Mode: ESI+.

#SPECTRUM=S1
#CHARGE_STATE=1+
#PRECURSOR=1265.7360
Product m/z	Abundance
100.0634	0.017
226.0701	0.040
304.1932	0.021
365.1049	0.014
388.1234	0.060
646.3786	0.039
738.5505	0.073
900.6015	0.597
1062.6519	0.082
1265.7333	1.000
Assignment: Ion formula probably C60H110N2NaO24+. Observed at 254 s. CE 30.
Peak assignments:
- 1265.7333 = C60H110N2NaO24+ (precursor)
- 1062.6519 = C52H97NNaO19+
- 388.1234 = C16H22NO10+
- 226.0701 = C10H12NO5+

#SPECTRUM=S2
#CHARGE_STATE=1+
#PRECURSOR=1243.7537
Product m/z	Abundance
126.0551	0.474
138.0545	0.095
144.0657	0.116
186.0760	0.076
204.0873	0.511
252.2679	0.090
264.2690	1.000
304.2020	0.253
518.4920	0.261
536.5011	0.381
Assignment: Ion formula probably C60H111N2O24+. Observed at 256 s. CE 30.
Peak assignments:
- 518.4920 = C34H64NO2+
- 304.2020 = C19H28O3+•
- 264.2690 = C18H34N+
- 252.2679 = C17H34N+
- 204.0873 = C8H14NO5+
- 186.0760 = C8H12NO4+
- 144.0657 = C6H10NO3+
- 138.0545 = C7H8NO2+
- 126.0551 = C6H8NO2+

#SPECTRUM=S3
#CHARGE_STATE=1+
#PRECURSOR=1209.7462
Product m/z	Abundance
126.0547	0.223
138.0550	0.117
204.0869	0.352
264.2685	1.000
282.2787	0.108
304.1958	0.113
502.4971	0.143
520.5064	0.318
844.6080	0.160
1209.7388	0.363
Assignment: [M+H-H2O]+ of C60H110N2O23; a weak lead is GA1 d18:1/16:0, CCCCCCCCCCCCCC=CC(O)C(COC1OC(CO)C(OC2OC(CO)C(OC3OC(CO)C(O)C(OC4OC(CO)C(O)C(O)C4O)C3NC(C)=O)C(O)C2O)C(O)C1O)NC(=O)CCCCCCCCCCCCCCC or something close to it. Observed at 262 s. CE 30.
Peak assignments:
- 1209.7388 = C60H109N2O22+ (precursor)
- 502.4971 = C34H64NO+
- 282.2787 = C18H36NO+
- 264.2685 = C18H34N+
- 204.0869 = C8H14NO5+
- 138.0550 = C7H8NO2+
- 126.0547 = C6H8NO2+

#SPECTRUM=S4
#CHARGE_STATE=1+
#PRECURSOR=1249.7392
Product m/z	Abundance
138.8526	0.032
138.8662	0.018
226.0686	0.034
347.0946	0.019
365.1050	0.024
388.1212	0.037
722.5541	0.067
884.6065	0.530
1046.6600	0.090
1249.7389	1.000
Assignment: [M+Na]+ of C60H110N2O23; a weak lead is CCCCCCCCCCCCCC=CC(O)C(COC1OC(CO)C(OC2OC(CO)C(OC3OC(CO)C(O)C(O)C3NC(C)=O)C(OC3OC(CO)C(O)C(O)C3O)C2O)C(O)C1O)NC(=O)CCCCCCCCCCCCCCC or something close to it. Class: Sphingolipids. Observed at 262 s. CE 30.
Peak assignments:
- 1249.7389 = C60H110N2NaO23+ (precursor)
- 1046.6600 = C52H97NNaO18+
- 388.1212 = C14H23NNaO10+
- 226.0686 = C8H13NNaO5+

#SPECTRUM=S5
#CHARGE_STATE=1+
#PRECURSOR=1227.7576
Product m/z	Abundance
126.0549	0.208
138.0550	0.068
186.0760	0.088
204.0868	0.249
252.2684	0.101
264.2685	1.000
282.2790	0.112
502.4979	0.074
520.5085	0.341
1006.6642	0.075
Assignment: [M+H]+ of C60H110N2O23; a weak lead is CCCCCCCCCCCCCC=CC(O)C(COC1OC(CO)C(OC2OC(COC3OC(CO)C(O)C(O)C3NC(C)=O)C(O)C(OC3OC(CO)C(O)C(O)C3O)C2O)C(O)C1O)NC(=O)CCCCCCCCCCCCCCC or something close to it. Class: Sphingolipids. Observed at 263 s. CE 30.
Ranked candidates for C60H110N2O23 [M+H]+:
- Gb4Cer d18:1/16:0, CCCCCCCCCCCCCC=CC(O)C(COC1OC(CO)C(OC2OC(CO)C(OC3OC(CO)C(O)C(OC4OC(CO)C(O)C(O)C4NC(C)=O)C3O)C(O)C2O)C(O)C1O)NC(=O)CCCCCCCCCCCCCCC, p=22%
- iGb4Cer d18:1/16:0, CCCCCCCCCCCCCC=CC(O)C(COC1OC(CO)C(OC2OC(CO)C(O)C(OC3OC(CO)C(O)C(OC4OC(CO)C(O)C(O)C4NC(C)=O)C3O)C2O)C(O)C1O)NC(=O)CCCCCCCCCCCCCCC, p=4%
- CCCCCCCCCCCCCC=CC(O)C(COC1OC(CO)C(OC2OC(CO)C(OC3OC(CO)C(O)C(O)C3NC(C)=O)C(OC3OC(CO)C(O)C(O)C3O)C2O)C(O)C1O)NC(=O)CCCCCCCCCCCCCCC, p=4%
- CCCCCCCCCCCCCC=CC(O)C(COC1OC(CO)C(OC2OC(COC3OC(CO)C(O)C(O)C3NC(C)=O)C(O)C(OC3OC(CO)C(O)C(O)C3O)C2O)C(O)C1O)NC(=O)CCCCCCCCCCCCCCC, p=4%
- none of these, p=66%
Peak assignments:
- 502.4979 = C34H64NO+
- 282.2790 = C18H36NO+
- 264.2685 = C18H34N+
- 252.2684 = C17H34N+
- 204.0868 = C8H14NO5+
- 186.0760 = C8H12NO4+
- 138.0550 = C7H8NO2+
- 126.0549 = C6H8NO2+

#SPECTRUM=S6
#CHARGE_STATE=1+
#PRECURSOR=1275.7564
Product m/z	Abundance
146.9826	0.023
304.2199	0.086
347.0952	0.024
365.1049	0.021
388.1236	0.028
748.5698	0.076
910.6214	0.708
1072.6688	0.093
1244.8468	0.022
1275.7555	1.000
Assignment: Likely formula C62H112N2O23 ([M+Na]+, ion C62H112N2NaO23+). Class: Sphingolipids. Observed at 267 s. CE 30.
Ranked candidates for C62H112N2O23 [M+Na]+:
- Gb4Cer d18:1/18:1, CCCCCCC=CCCCCCCCCCC(=O)NC(COC1OC(CO)C(OC2OC(CO)C(OC3OC(CO)C(O)C(OC4OC(CO)C(O)C(O)C4NC(C)=O)C3O)C(O)C2O)C(O)C1O)C(O)C=CCCCCCCCCCCCCC, p=8%
- iGb4Cer d18:1/18:1, CCCCCCCCC=CCCCCCCCC(=O)NC(COC1OC(CO)C(OC2OC(CO)C(O)C(OC3OC(CO)C(O)C(OC4OC(CO)C(O)C(O)C4NC(C)=O)C3O)C2O)C(O)C1O)C(O)C=CCCCCCCCCCCCCC, p=8%
- none of these, p=84%
Peak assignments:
- 1275.7555 = C62H112N2NaO23+ (precursor)
- 304.2199 = C23H28+•

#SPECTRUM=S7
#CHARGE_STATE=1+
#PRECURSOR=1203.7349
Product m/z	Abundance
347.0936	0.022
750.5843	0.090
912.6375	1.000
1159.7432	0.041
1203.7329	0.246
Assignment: Likely formula C59H108N2O21 ([M+Na]+, ion C59H108N2NaO21+). Observed at 274 s. CE 30.
Peak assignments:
- 1203.7329 = C59H108N2NaO21+ (precursor)
- 1159.7432 = C58H108N2NaO19+ loss of CO2

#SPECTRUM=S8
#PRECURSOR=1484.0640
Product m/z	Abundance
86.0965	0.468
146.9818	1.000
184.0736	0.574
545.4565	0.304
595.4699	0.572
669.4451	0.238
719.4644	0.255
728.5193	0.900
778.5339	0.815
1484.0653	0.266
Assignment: Fragments with one fitting formula: 86.0965 C5H12N+. Observed at 282 s. CE 30.

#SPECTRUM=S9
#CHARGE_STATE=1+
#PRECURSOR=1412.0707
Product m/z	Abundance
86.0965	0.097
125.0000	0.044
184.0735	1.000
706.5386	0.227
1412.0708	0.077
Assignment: Ion formula probably C76H153N2O16P2+. Observed at 284 s. CE 30.
Peak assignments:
- 1412.0708 = C76H153N2O16P2+ (precursor)
- 184.0735 = C5H15NO4P+
- 125.0000 = C2H6O4P+
- 86.0965 = C5H12N+

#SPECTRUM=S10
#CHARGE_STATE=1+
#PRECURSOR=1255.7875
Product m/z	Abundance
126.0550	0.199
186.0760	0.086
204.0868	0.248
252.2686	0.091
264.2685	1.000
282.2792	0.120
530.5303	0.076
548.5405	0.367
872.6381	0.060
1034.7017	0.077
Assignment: [M+H]+ of C62H114N2O23; a weak lead is GA1 d18:1/18:0, CCCCCCCCCCCCCC=CC(O)C(COC1OC(CO)C(OC2OC(CO)C(OC3OC(CO)C(O)C(OC4OC(CO)C(O)C(O)C4O)C3NC(C)=O)C(O)C2O)C(O)C1O)NC(=O)CCCCCCCCCCCCCCCCC or something close to it. Class: Sphingolipids. Observed at 297 s. CE 30.
Peak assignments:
- 1034.7017 = C54H100NO17+
- 282.2792 = C18H36NO+
- 264.2685 = C18H34N+
- 252.2686 = C17H34N+
- 204.0868 = C8H14NO5+
- 186.0760 = C8H12NO4+
- 126.0550 = C6H8NO2+

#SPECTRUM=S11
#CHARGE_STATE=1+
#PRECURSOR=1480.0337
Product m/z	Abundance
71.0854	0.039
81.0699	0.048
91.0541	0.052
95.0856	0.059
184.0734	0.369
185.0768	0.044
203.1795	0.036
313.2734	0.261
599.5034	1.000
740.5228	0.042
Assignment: Fragments with one fitting formula: 95.0856 C7H11+, 91.0541 C7H7+. Observed at 300 s. CE 30.

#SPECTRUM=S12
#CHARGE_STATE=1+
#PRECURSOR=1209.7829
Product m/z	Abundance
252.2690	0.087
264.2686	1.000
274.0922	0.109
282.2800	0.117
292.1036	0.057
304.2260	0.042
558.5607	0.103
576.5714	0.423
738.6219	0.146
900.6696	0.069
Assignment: [M+H]+ of C61H112N2O21; a weak lead is GM3 d18:1/20:0, CCCCCCCCCCCCCC=CC(O)C(COC1OC(CO)C(OC2OC(CO)C(O)C(OC3(C(=O)O)CC(O)C(NC(C)=O)C(C(O)C(O)CO)O3)C2O)C(O)C1O)NC(=O)CCCCCCCCCCCCCCCCCCC or something close to it. Observed at 309 s. CE 30.
Ranked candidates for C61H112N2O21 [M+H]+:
- GM3 d18:1/20:0, CCCCCCCCCCCCCC=CC(O)C(COC1OC(CO)C(OC2OC(CO)C(O)C(OC3(C(=O)O)CC(O)C(NC(C)=O)C(C(O)C(O)CO)O3)C2O)C(O)C1O)NC(=O)CCCCCCCCCCCCCCCCCCC, p=39%
- none of these, p=61%
Peak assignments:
- 738.6219 = C44H84NO7+
- 304.2260 = C19H30NO2+
- 292.1036 = C11H18NO8+
- 282.2800 = C18H36NO+
- 274.0922 = C11H16NO7+
- 264.2686 = C18H34N+
- 252.2690 = C17H34N+

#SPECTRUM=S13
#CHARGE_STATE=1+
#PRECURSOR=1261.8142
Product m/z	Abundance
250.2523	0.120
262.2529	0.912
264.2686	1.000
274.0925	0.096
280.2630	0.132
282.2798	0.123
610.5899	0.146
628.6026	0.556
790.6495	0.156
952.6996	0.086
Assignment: [M+H]+ of C65H116N2O21; a weak lead is CCCCCCCCCC=CC(O)C(COC1OC(CO)C(OC2OC(CO)C(O)C(OC3(C(=O)O)CC(O)C(NC(C)=O)C(C(O)C(O)CO)O3)C2O)C(O)C1O)NC(=O)CCCCCCCCCCCC=CCC=CCCCCCCCCCCC or something close to it. Class: Sphingolipids. Observed at 313 s. CE 30.
Peak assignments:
- 282.2798 = C18H36NO+
- 280.2630 = C18H34NO+
- 274.0925 = C11H16NO7+
- 264.2686 = C18H34N+
- 262.2529 = C18H32N+
- 250.2523 = C17H32N+

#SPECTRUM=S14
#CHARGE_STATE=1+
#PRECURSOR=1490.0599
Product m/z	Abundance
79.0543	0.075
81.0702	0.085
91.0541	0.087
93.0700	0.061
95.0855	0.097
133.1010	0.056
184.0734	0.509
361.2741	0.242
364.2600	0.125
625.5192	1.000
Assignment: Fragments with one fitting formula: 133.1010 C10H13+, 95.0855 C7H11+, 93.0700 C7H9+, 91.0541 C7H7+, 81.0702 C6H9+, 79.0543 C6H7+. Observed at 316 s. CE 30.

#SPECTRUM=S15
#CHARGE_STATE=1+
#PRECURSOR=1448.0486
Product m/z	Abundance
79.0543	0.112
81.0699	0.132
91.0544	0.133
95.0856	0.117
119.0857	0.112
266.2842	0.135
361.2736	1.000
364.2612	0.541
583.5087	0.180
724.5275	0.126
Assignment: Fragments with one fitting formula: 119.0857 C9H11+, 95.0856 C7H11+, 91.0544 C7H7+, 81.0699 C6H9+, 79.0543 C6H7+. Observed at 317 s. CE 30.

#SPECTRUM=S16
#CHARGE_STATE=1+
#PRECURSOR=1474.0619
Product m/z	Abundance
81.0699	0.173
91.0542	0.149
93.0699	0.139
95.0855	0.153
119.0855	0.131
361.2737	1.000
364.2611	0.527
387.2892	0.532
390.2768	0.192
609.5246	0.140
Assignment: Fragments with one fitting formula: 119.0855 C9H11+, 95.0855 C7H11+, 93.0699 C7H9+, 91.0542 C7H7+, 81.0699 C6H9+. Observed at 317 s. CE 30.

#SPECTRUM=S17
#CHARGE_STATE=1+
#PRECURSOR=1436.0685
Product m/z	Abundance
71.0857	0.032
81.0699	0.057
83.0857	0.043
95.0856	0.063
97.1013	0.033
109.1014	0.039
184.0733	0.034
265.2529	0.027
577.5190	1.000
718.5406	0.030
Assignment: Fragments with one fitting formula: 95.0856 C7H11+, 81.0699 C6H9+. Observed at 333 s. CE 30.

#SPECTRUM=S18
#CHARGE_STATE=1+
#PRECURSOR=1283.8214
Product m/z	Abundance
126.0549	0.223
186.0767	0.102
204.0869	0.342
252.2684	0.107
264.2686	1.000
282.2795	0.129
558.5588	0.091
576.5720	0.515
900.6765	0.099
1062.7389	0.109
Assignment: [M+H]+ of C64H118N2O23; a weak lead is GA1 d18:1/20:0, CCCCCCCCCCCCCC=CC(O)C(COC1OC(CO)C(OC2OC(CO)C(OC3OC(CO)C(O)C(OC4OC(CO)C(O)C(O)C4O)C3NC(C)=O)C(O)C2O)C(O)C1O)NC(=O)CCCCCCCCCCCCCCCCCCC or something close to it. Class: Sphingolipids. Observed at 334 s. CE 30.
Peak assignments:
- 900.6765 = C50H94NO12+
- 282.2795 = C18H36NO+
- 264.2686 = C18H34N+
- 252.2684 = C17H34N+
- 204.0869 = C8H14NO5+
- 186.0767 = C8H12NO4+
- 126.0549 = C6H8NO2+

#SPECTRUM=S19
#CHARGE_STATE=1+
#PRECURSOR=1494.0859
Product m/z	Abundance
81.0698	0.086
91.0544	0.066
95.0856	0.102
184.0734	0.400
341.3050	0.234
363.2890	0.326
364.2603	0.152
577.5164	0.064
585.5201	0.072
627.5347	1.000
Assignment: Fragments with one fitting formula: 95.0856 C7H11+, 91.0544 C7H7+, 81.0698 C6H9+. Observed at 336 s. CE 30.

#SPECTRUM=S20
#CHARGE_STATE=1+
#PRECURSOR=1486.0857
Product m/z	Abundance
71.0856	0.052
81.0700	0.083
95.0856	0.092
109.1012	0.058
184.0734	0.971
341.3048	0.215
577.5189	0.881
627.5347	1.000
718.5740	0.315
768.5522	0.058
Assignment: Fragments with one fitting formula: 109.1012 C8H13+, 95.0856 C7H11+, 81.0700 C6H9+, 71.0856 C5H11+. Observed at 337 s. CE 30.

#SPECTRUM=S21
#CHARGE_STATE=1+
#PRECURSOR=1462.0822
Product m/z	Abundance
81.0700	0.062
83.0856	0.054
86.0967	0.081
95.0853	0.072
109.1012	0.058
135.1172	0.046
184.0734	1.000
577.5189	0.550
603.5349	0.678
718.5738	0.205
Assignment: Fragments with one fitting formula: 109.1012 C8H13+, 95.0853 C7H11+, 86.0967 C5H12N+, 83.0856 C6H11+, 81.0700 C6H9+. Observed at 337 s. CE 30.

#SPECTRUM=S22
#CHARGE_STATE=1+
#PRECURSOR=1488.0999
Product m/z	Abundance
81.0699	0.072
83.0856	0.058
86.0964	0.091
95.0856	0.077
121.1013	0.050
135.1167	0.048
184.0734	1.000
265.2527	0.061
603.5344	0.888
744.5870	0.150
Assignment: Fragments with one fitting formula: 95.0856 C7H11+, 86.0964 C5H12N+, 83.0856 C6H11+, 81.0699 C6H9+. Observed at 339 s. CE 30.

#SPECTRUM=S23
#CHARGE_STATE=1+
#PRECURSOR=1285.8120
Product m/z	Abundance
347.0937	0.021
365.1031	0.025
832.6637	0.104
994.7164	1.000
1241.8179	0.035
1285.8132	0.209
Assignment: Likely formula C65H118N2O21 ([M+Na]+, ion C65H118N2NaO21+). Class: Sphingolipids. Observed at 341 s. CE 30.
Ranked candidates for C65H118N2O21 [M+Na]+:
- GM3 d18:1/24:1, CCCCCCCCC=CCCCCCCCCCCCCCC(=O)NC(COC1OC(CO)C(OC2OC(CO)C(O)C(OC3(C(=O)O)CC(O)C(NC(C)=O)C(C(O)C(O)CO)O3)C2O)C(O)C1O)C(O)C=CCCCCCCCCCCCCC, p=19%
- CCCCCC=CC=CCCCCCCCCCCCCC(=O)NC(COC1OC(CO)C(OC2OC(CO)C(O)C(OC3(C(=O)O)CC(O)C(NC(C)=O)C(C(O)C(O)CO)O3)C2O)C(O)C1O)C(O)CCCCCCCCCCCCCCCCC, p=6%
- CCCCCCC=CCCCCCCCCCC(=O)NC(COC1OC(CO)C(OC2OC(CO)C(O)C(OC3(C(=O)O)CC(O)C(NC(C)=O)C(C(O)C(O)CO)O3)C2O)C(O)C1O)C(O)C=CCCCCCCCCCCCCCCCCCCC, p=5%
- none of these, p=70%

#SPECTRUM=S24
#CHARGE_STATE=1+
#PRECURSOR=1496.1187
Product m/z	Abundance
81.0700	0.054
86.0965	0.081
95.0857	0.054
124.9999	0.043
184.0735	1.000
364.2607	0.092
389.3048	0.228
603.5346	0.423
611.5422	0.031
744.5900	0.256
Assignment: Fragments with one fitting formula: 95.0857 C7H11+, 86.0965 C5H12N+, 81.0700 C6H9+. Observed at 342 s. CE 30.

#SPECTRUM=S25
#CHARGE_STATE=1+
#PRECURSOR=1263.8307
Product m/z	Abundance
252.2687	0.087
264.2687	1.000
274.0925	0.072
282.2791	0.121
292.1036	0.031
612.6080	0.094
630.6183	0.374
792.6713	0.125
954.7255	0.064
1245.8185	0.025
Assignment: [M+H]+ of C65H118N2O21; a weak lead is GM3 d18:1/24:1, CCCCCCCCC=CCCCCCCCCCCCCCC(=O)NC(COC1OC(CO)C(OC2OC(CO)C(O)C(OC3(C(=O)O)CC(O)C(NC(C)=O)C(C(O)C(O)CO)O3)C2O)C(O)C1O)C(O)C=CCCCCCCCCCCCCC or something close to it. Class: Sphingolipids. Observed at 342 s. CE 30.
Ranked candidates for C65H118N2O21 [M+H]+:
- GM3 d18:1/24:1, CCCCCCCCC=CCCCCCCCCCCCCCC(=O)NC(COC1OC(CO)C(OC2OC(CO)C(O)C(OC3(C(=O)O)CC(O)C(NC(C)=O)C(C(O)C(O)CO)O3)C2O)C(O)C1O)C(O)C=CCCCCCCCCCCCCC, p=50%
- none of these, p=50%
Peak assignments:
- 954.7255 = C54H100NO12+
- 792.6713 = C48H90NO7+
- 282.2791 = C18H36NO+
- 274.0925 = C11H16NO7+
- 264.2687 = C18H34N+
- 252.2687 = C17H34N+

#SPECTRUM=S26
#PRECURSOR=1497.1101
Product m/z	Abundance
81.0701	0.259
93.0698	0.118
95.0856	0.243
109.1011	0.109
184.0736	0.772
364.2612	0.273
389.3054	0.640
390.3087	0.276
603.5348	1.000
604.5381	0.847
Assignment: Fragments with one fitting formula: 109.1011 C8H13+, 95.0856 C7H11+, 93.0698 C7H9+, 81.0701 C6H9+. Observed at 345 s. CE 30.

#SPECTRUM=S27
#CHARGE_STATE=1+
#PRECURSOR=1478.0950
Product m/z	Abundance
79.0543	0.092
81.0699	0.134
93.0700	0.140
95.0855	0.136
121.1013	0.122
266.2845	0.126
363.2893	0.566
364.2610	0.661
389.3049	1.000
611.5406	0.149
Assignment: Fragments with one fitting formula: 121.1013 C9H13+, 95.0855 C7H11+, 93.0700 C7H9+, 81.0699 C6H9+, 79.0543 C6H7+. Observed at 346 s. CE 30.

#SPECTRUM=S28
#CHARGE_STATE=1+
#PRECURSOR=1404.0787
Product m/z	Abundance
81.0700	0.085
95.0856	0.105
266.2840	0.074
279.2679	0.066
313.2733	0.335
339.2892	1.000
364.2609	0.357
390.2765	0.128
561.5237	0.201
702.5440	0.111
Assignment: Fragments with one fitting formula: 95.0856 C7H11+, 81.0700 C6H9+. Observed at 353 s. CE 30.

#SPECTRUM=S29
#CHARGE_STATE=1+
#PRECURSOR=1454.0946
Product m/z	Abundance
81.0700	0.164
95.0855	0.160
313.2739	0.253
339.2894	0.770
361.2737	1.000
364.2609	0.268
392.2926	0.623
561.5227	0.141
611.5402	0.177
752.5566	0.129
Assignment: Fragments with one fitting formula: 95.0855 C7H11+, 81.0700 C6H9+. Observed at 354 s. CE 30.

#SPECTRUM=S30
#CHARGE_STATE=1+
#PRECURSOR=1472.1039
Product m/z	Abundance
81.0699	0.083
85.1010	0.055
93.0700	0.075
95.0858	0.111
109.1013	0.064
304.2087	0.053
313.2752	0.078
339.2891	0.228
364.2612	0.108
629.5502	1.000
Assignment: Fragments with one fitting formula: 109.1013 C8H13+, 95.0858 C7H11+, 93.0700 C7H9+, 85.1010 C6H13+, 81.0699 C6H9+. Observed at 354 s. CE 30.

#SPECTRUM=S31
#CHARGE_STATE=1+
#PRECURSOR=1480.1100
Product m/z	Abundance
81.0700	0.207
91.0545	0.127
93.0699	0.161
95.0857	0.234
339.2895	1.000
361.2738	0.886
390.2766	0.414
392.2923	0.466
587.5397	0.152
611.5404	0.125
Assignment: Fragments with one fitting formula: 95.0857 C7H11+, 93.0699 C7H9+, 91.0545 C7H7+, 81.0700 C6H9+. Observed at 358 s. CE 30.

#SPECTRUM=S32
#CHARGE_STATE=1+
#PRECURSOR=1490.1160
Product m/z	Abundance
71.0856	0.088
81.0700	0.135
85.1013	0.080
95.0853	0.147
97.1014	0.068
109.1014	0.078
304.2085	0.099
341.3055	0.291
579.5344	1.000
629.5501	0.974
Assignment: Fragments with one fitting formula: 109.1014 C8H13+, 97.1014 C7H13+, 95.0853 C7H11+, 85.1013 C6H13+, 81.0700 C6H9+, 71.0856 C5H11+. Observed at 366 s. CE 30.

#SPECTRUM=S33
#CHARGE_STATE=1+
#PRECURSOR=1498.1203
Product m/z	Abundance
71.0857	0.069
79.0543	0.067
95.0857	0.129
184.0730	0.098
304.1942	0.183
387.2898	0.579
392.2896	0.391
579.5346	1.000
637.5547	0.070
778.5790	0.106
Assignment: Fragments with one fitting formula: 95.0857 C7H11+, 79.0543 C6H7+, 71.0857 C5H11+. Observed at 369 s. CE 30.

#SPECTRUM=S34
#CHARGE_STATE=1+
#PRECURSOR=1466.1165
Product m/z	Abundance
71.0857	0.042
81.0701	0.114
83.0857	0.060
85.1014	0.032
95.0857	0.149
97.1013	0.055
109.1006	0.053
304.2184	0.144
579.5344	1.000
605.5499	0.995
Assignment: Fragments with one fitting formula: 109.1006 C8H13+, 97.1013 C7H13+, 95.0857 C7H11+, 83.0857 C6H11+, 81.0701 C6H9+. Observed at 370 s. CE 30.

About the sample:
Sample origin: Homo sapiens
Mass spectrometer: Thermo Q Exactive HF hybrid Orbitrap
This injection: time: 12 days; method: reversed phase C18, positive mode; material: iPSC-derived cardiomyocytes; genotype: HADHA mutant; mass range: highmz; treatment: fatty acid supplementation
Title: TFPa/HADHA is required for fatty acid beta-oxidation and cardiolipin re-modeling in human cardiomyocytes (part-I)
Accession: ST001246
